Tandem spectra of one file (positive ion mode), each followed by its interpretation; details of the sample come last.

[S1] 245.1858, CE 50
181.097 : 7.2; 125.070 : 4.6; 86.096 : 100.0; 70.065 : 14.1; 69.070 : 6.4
Peaks explained: 86.096 C5H12N+, 70.065 C4H8N+. Tentatively H-Leu-Ile-OH, CCC(C)C(NC(=O)C(N)CC(C)C)C(=O)O or a related isomer (C12H24N2O3, [M+H]+). (p = 0.58). RT = 8.9 min

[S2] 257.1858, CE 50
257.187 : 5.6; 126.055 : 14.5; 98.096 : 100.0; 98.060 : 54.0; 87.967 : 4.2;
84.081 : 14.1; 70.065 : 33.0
Assigned ions: 126.055 C6H8NO2+, 98.096 C6H12N+, 98.060 C5H8NO+, 84.081 C5H10N+, 70.065 C4H8N+. Ion formula probably C13H25N2O3+. (p = 0.83) The spectrum may be mixed. RT = 9.1 min

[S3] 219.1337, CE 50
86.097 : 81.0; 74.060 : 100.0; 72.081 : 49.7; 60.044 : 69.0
C9H19N2O4+; most likely C9H18N2O4 as [M+H]+. No structure assigned. Likely class: Carboxylic acids and derivatives. (p = 0.77). RT = 9.0 min

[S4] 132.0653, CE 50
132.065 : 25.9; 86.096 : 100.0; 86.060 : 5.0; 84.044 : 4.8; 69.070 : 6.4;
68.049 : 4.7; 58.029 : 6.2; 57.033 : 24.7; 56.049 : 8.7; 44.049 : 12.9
Main product ions: 57.033 C3H5O+, 44.049 C2H6N+. Ion formula C5H10NO3+; adduct and structure open. Much of the strong signal is not assigned to this ion. The spectrum may be mixed. RT = 9.0 min

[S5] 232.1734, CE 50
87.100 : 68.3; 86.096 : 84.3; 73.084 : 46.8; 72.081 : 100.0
Tentatively ValylIsoleucine, CCC(C)C(NC(=O)C(N)C(C)C)C(=O)O or a related isomer (C11H22N2O3, [M+H]+). What was isolated is the M+1 isotope of that ion. (p = 0.51). RT = 8.9 min

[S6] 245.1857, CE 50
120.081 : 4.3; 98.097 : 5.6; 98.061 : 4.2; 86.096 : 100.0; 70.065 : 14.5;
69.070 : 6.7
Main product ions: 86.096 C5H12N+, 70.065 C4H8N+, 69.070 C5H9+. Tentatively H-Leu-Ile-OH, CCC(C)C(NC(=O)C(N)CC(C)C)C(=O)O or a related isomer (C12H24N2O3, [M+H]+). (p = 0.57). RT = 9.0 min

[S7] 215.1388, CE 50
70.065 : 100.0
Likely H-Pro-Val-OH, CC(C)C(NC(=O)C1CCCN1)C(=O)O or a close isomer (C10H18N2O3, [M+H]+). (p = 0.78). RT = 9.0 min.
Chance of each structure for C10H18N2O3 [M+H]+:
- H-Pro-Val-OH, CC(C)C(NC(=O)C1CCCN1)C(=O)O (78%)
- none of these (22%)

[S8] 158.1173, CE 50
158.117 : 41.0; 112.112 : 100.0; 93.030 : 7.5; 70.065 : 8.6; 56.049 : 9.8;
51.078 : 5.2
Fragments: 112.112 C7H14N+, 56.049 C3H6N+. C8H16NO2+; most likely C8H15NO2 as [M+H]+. No structure assigned. (p = 0.79). RT = 9.0 min

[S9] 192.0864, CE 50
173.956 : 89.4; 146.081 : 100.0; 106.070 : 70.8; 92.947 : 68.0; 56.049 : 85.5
Assigned ions: 146.081 C6H12NO3+, 56.049 C3H6N+. Ion formula C7H14NO5+; adduct and structure open. RT = 9.0 min

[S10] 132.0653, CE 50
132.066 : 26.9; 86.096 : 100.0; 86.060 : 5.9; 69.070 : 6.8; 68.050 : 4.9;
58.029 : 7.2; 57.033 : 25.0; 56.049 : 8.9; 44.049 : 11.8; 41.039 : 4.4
Fragment formulas: 57.033 C3H5O+, 44.049 C2H6N+. Ion formula C5H10NO3+; adduct and structure open. Much of the strong signal is not assigned to this ion. The spectrum may be mixed. RT = 9.1 min

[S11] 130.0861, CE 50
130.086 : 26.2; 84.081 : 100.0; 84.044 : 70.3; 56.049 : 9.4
Assigned ions: 84.081 C5H10N+, 84.044 C4H6NO+, 56.049 C3H6N+. Tentatively Pipecolic acid, O=C(O)C1CCCCN1 (C6H11NO2, [M+H]+). (p = 0.70). RT = 8.9 min.
Chance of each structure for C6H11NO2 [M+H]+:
- Pipecolic acid, O=C(O)C1CCCCN1 (70%)
- none of these (30%)

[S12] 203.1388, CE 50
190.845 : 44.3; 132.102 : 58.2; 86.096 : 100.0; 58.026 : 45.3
C9H19N2O3+; most likely C9H18N2O3 as [M+H]+. No structure assigned. (p = 0.78). RT = 8.9 min.
Chance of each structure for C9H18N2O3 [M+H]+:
- Ala-Ile, CCC(C)C(NC(=O)C(C)N)C(=O)O (18%)
- Ala-Leu, CC(C)CC(NC(=O)C(C)N)C(=O)O (6%)
- none of these (76%)

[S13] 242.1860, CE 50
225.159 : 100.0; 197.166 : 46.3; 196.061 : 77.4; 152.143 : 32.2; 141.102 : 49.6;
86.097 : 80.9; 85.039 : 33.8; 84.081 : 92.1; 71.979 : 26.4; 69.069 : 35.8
Peaks explained: 225.159 C12H21N2O2+, 86.097 C5H12N+, 84.081 C5H10N+. C12H24N3O2+; most likely C12H23N3O2 as [M+H]+. No structure assigned. (p = 0.72). RT = 8.9 min.
Chance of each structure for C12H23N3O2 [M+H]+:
- 3-(4-aminobutyl)-6-(2-methylpropyl)piperazine-2,5-dione, CC(C)CC1NC(=O)C(CCCCN)NC1=O (34%)
- 3-(4-aminobutyl)-6-[(2S)-butan-2-yl]piperazine-2,5-dione, CCC(C)C1NC(=O)C(CCCCN)NC1=O (in silico) (12%)
- none of these (54%)

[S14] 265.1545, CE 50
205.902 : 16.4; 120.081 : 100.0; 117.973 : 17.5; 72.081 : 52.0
Assigned ions: 120.081 C8H10N+, 72.081 C4H10N+. C14H21N2O3+; most likely C14H20N2O3 as [M+H]+. No structure assigned. (p = 0.72). RT = 8.9 min.
Chance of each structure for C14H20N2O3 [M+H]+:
- Valylphenylalanine, CC(C)C(N)C(=O)NC(Cc1ccccc1)C(=O)O (17%)
- Phenylalanylvaline, CC(C)C(NC(=O)C(N)Cc1ccccc1)C(=O)O (7%)
- none of these (76%)

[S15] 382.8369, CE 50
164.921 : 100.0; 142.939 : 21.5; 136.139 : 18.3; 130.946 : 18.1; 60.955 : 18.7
Reads as inorganic or metal-containing ion. (p = 0.65). RT = 9.0 min

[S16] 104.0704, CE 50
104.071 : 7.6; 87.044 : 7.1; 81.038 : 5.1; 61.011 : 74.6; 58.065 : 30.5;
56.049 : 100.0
Main product ions: 87.044 C4H7O2+, 58.065 C3H8N+, 56.049 C3H6N+. C4H10NO2+; most likely C4H9NO2 as [M+H]+. No structure assigned. (p = 0.86). RT = 9.0 min.
Chance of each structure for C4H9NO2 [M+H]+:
- (3-aminooxetan-3-yl)methanol, NC1(CO)COC1 (11%)
- none of these (89%)

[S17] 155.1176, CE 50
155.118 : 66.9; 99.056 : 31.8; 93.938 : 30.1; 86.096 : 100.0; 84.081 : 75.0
Peaks explained: 86.096 C5H12N+, 84.081 C5H10N+. C8H15N2O+; most likely C8H14N2O as [M+H]+. No structure assigned. (p = 0.79). RT = 9.0 min

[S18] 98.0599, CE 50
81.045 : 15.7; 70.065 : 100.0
Ion formula C5H8NO+; adduct and structure open. This scan alone may not settle the call. (p = 0.98). RT = 9.1 min

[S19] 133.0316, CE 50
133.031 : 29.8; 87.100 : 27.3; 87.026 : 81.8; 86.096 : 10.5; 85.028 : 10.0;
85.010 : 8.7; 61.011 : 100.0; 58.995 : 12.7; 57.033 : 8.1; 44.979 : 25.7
Losses from the precursor: CH2O2 to 87.026. By mass alone: 85.028 C4H5O2+, 57.033 C3H5O+. The spectrum may be mixed. RT = 9.0 min

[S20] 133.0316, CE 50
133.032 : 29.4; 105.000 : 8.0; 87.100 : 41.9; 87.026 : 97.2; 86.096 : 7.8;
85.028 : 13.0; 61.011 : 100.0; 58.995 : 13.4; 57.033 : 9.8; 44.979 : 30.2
C5H9O2S+; most likely C5H8O2S as [M+H]+. No structure assigned. (p = 0.73) The spectrum may be mixed. RT = 8.9 min.
Chance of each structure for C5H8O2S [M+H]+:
- 3-methylsulfanyloxolan-2-one, CSC1CCOC1=O (19%)
- none of these (81%)

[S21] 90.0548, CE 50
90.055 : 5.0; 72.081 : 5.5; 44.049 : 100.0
Tentatively Alanine, CC(N)C(=O)O (C3H7NO2, [M+H]+). (p = 0.51). RT = 9.0 min.
Chance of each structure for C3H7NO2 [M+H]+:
- Alanine, CC(N)C(=O)O (51%)
- Sarcosine, CNCC(=O)O (13%)
- none of these (36%)

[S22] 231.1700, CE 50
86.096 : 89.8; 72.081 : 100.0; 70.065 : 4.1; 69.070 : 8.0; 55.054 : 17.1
Peaks explained: 86.096 C5H12N+, 72.081 C4H10N+, 55.054 C4H7+. Tentatively ValylIsoleucine, CCC(C)C(NC(=O)C(N)C(C)C)C(=O)O or a related isomer (C11H22N2O3, [M+H]+). Likely class: Carboxylic acids and derivatives. (p = 0.55). RT = 9.0 min

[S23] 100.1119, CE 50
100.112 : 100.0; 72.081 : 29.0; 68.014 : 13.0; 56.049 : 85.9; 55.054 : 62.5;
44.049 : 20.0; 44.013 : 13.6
Fragment formulas: 72.081 C4H10N+, 56.049 C3H6N+, 55.054 C4H7+. C6H14N+; most likely C6H13N as [M+H]+. No structure assigned. (p = 0.88) The spectrum may be mixed. RT = 9.0 min.
Chance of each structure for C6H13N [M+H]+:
- Cyclohexylamine, NC1CCCCC1 (5%)
- 4-Methylpiperidine, CC1CCNCC1 (5%)
- Hexamethyleneimine, C1CCCNCC1 (4%)
- none of these (86%)

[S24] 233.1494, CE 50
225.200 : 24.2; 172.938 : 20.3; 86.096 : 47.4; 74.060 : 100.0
Main product ions: 86.096 C5H12N+, 74.060 C3H8NO+. C10H21N2O4+; most likely C10H20N2O4 as [M+H]+. No structure assigned. Likely class: Carboxylic acids and derivatives. (p = 0.75). RT = 8.9 min

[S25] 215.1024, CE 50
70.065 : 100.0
C9H15N2O4+; most likely C9H14N2O4 as [M+H]+. No structure assigned. (p = 0.88) The spectrum may be mixed. RT = 9.0 min

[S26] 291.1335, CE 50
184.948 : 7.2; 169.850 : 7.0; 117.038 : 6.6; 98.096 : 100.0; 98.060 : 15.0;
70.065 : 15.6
Peaks explained: 98.096 C6H12N+, 98.060 C5H8NO+, 70.065 C4H8N+. C15H19N2O4+; most likely C15H18N2O4 as [M+H]+. No structure assigned. (p = 0.87) The spectrum may be mixed. RT = 9.0 min

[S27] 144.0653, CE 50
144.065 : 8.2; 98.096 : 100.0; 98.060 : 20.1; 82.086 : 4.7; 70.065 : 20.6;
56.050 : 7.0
C6H10NO3+; most likely C6H9NO3 as [M+H]+. No structure assigned. Much of the strong signal is not assigned to this ion. The spectrum may be mixed. RT = 8.9 min

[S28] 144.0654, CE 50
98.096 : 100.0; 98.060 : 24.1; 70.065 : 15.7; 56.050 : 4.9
Fragments: 98.060 C5H8NO+, 70.065 C4H8N+, 56.050 C3H6N+. C6H10NO3+; most likely C6H9NO3 as [M+H]+. No structure assigned. Much of the strong signal is not assigned to this ion. The spectrum may be mixed. RT = 9.0 min

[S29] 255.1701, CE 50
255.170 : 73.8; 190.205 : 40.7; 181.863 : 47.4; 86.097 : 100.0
Ion formula probably C13H23N2O3+. This scan alone may not settle the call. (p = 0.89). RT = 9.0 min

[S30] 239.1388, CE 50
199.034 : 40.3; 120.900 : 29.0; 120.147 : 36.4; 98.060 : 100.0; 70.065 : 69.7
Ion formula probably C12H19N2O3+. (p = 0.87). RT = 9.0 min

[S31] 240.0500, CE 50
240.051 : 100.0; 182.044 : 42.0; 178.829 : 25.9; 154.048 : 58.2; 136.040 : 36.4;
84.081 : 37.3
Ion formula C10H10NO6+; adduct and structure open. This scan alone may not settle the call. RT = 9.0 min

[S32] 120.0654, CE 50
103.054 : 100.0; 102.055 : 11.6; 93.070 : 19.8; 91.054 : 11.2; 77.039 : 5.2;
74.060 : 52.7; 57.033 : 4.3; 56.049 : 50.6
Peaks explained: 102.055 C4H8NO2+, 74.060 C3H8NO+, 57.033 C3H5O+, 56.049 C3H6N+. Ion formula C4H10NO3+; adduct and structure open. RT = 9.0 min

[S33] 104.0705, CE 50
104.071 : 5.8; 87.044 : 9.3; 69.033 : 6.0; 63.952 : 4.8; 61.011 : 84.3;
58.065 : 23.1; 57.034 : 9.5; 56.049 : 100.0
Assigned ions: 87.044 C4H7O2+, 69.033 C4H5O+, 58.065 C3H8N+, 57.034 C3H5O+, 56.049 C3H6N+. C4H10NO2+; most likely C4H9NO2 as [M+H]+. No structure assigned. (p = 0.86). RT = 9.0 min.
Chance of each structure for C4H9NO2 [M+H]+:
- (3-aminooxetan-3-yl)methanol, NC1(CO)COC1 (11%)
- none of these (89%)

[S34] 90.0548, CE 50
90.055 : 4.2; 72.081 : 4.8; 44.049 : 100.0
C3H8NO2+; most likely C3H7NO2 as [M+H]+. No structure assigned. (p = 0.73). RT = 9.1 min.
Chance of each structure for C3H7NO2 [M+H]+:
- Sarcosine, CNCC(=O)O (26%)
- none of these (74%)

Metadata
Instrument: Thermo Orbitrap Exploris 240
Run type: blank
Run details: material: Bacterial cells
Project: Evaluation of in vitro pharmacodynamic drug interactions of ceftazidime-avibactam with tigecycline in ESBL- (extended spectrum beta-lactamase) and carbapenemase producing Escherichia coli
